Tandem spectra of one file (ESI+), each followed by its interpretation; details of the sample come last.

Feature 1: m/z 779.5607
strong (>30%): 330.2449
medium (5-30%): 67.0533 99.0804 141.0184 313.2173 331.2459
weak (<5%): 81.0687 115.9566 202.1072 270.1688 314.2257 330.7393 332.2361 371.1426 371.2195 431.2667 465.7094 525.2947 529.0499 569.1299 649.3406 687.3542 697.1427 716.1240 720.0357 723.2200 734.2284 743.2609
By mass alone: 141.0184 C6H5O4+, 99.0804 C6H11O+, 67.0533 C5H7+. No confident formula. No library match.

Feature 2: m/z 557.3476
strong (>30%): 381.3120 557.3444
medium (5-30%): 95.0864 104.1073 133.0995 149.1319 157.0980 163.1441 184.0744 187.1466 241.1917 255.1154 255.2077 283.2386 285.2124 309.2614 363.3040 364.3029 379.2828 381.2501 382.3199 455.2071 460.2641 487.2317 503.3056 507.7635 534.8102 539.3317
By mass alone: 163.1441 C7H19N2O2+, 149.1319 C11H17+, 104.1073 C5H14NO+. No confident formula. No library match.

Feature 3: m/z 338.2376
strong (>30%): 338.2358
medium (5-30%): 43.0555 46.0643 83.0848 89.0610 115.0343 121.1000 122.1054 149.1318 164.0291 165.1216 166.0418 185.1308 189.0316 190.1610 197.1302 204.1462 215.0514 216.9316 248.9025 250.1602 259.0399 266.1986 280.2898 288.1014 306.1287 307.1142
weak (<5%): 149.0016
By mass alone: 83.0848 C6H11+, 46.0643 C2H8N+. No confident formula. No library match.

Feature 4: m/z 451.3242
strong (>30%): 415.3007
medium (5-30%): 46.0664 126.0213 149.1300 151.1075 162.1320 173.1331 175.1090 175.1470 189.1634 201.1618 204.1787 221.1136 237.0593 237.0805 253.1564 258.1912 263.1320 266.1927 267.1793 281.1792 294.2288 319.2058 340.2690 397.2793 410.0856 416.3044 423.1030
By mass alone: 173.1331 C13H17+, 151.1075 C5H15N2O3+. No confident formula. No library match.

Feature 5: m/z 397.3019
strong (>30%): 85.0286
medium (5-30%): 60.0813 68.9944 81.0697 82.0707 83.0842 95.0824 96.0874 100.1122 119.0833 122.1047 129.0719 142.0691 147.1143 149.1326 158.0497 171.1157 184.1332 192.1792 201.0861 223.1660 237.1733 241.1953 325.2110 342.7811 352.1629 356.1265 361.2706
By mass alone: 171.1157 C13H15+, 85.0286 C4H5O2+, 81.0697 C6H9+. No confident formula. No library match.

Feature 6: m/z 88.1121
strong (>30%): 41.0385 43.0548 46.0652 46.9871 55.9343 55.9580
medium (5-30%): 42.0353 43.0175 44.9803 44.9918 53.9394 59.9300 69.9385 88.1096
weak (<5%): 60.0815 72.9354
Mass differences fit C3H6 to 46.0652, C2H7N to 43.0548. Fragments: 60.0815 C3H10N+, 46.0652 C2H8N+, 43.0548 C3H7+, 41.0385 C3H5+. Likely formula C5H13N ([M+H]+, ion C5H14N+). Much of the strong signal is not assigned to this ion.

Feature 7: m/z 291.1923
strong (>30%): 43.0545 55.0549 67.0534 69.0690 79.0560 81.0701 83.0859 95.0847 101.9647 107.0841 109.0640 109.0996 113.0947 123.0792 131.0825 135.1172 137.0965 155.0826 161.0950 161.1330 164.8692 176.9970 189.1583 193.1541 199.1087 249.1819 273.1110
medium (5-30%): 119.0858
Mass differences fit C2H2O to 249.1819. By mass alone: 95.0847 C7H11+, 81.0701 C6H9+, 55.0549 C4H7+. No confident formula. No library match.

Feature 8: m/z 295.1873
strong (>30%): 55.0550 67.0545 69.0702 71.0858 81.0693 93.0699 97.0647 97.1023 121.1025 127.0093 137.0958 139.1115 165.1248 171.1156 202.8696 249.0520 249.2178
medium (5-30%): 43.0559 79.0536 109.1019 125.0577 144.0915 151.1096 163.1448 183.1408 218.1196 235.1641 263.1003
Mass differences fit C5H8O4 to 163.1448. By mass alone: 81.0693 C6H9+, 69.0702 C5H9+, 67.0545 C5H7+. No confident formula. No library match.

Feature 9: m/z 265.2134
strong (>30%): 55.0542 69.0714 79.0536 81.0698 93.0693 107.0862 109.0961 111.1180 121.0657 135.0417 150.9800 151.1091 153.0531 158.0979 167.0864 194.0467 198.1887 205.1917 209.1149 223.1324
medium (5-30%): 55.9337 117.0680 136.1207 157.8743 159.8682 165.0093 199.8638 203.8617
Mass differences fit C2H4O2 to 205.1917. By mass alone: 55.0542 C4H7+. No confident formula. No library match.

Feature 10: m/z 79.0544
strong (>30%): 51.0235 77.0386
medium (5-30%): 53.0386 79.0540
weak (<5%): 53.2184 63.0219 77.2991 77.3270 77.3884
Mass differences fit C2H4 to 51.0235. Tentative composition C6H7+.

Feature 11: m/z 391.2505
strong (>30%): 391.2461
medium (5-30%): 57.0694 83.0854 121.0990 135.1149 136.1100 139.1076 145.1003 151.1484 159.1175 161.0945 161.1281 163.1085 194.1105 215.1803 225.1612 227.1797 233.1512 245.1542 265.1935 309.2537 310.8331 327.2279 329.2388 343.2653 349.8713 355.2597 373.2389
By mass alone: 145.1003 C11H13+, 83.0854 C6H11+, 57.0694 C4H9+. No confident formula. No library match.

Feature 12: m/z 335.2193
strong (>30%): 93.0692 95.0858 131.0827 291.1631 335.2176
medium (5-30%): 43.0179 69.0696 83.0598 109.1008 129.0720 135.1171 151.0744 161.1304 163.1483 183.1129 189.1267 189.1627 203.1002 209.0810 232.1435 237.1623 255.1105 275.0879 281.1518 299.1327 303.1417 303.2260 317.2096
Mass differences fit H2O to 317.2096, C6H10O4 to 189.1627. By mass alone: 109.1008 C8H13+, 95.0858 C7H11+, 93.0692 C7H9+. No confident formula. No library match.

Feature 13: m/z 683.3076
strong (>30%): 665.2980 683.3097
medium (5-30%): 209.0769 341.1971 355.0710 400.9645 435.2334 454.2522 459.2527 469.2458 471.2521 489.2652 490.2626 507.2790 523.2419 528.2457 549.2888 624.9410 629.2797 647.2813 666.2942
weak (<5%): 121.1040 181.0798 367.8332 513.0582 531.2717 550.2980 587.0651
Mass differences fit H2O to 665.2980, C6H8O6 to 507.2790. Candidate ion formulas, none certain: C43H43N2O6+ 0.10. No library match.

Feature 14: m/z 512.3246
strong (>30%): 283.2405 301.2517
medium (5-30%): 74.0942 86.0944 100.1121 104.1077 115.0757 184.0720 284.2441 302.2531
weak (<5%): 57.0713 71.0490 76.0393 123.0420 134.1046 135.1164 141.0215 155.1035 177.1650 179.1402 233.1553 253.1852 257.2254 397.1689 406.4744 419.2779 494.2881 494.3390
By mass alone: 115.0757 C6H11O2+, 104.1077 C5H14NO+, 100.1121 C6H14N+. No confident formula. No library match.

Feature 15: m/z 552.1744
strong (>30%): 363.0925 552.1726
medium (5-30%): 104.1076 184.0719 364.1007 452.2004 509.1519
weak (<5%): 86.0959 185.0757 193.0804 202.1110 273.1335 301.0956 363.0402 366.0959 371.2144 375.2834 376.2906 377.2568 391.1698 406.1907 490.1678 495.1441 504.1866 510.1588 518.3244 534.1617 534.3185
By mass alone: 104.1076 C5H14NO+. No confident formula. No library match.

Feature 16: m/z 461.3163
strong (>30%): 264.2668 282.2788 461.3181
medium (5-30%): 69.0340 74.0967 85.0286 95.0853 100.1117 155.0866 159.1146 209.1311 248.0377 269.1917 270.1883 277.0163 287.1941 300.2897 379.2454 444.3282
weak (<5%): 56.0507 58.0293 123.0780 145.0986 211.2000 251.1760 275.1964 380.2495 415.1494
By mass alone: 100.1117 C6H14N+, 85.0286 C4H5O2+, 69.0340 C4H5O+. No confident formula. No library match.

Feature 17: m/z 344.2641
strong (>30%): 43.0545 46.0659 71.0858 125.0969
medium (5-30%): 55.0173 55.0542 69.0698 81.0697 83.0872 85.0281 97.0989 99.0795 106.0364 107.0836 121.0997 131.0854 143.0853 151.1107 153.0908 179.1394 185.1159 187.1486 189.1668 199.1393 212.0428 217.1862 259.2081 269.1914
By mass alone: 71.0858 C5H11+, 69.0698 C5H9+, 43.0545 C3H7+. No confident formula. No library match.

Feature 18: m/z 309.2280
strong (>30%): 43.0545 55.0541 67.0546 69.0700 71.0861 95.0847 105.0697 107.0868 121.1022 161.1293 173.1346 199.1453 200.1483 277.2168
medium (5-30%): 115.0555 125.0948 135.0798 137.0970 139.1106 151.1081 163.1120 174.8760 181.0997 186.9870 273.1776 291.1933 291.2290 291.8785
By mass alone: 95.0847 C7H11+, 69.0700 C5H9+, 67.0546 C5H7+. No confident formula. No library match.

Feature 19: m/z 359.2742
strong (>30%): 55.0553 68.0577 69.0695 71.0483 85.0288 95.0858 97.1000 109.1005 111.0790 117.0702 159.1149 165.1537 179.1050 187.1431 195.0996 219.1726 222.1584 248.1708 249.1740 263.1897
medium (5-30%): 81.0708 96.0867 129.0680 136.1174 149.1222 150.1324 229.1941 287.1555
By mass alone: 117.0702 C9H9+, 109.1005 C8H13+, 69.0695 C5H9+. No confident formula. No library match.

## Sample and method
Species: Homo sapiens
Mass spectrometer: 6545 Q-TOF LC/MS
Title: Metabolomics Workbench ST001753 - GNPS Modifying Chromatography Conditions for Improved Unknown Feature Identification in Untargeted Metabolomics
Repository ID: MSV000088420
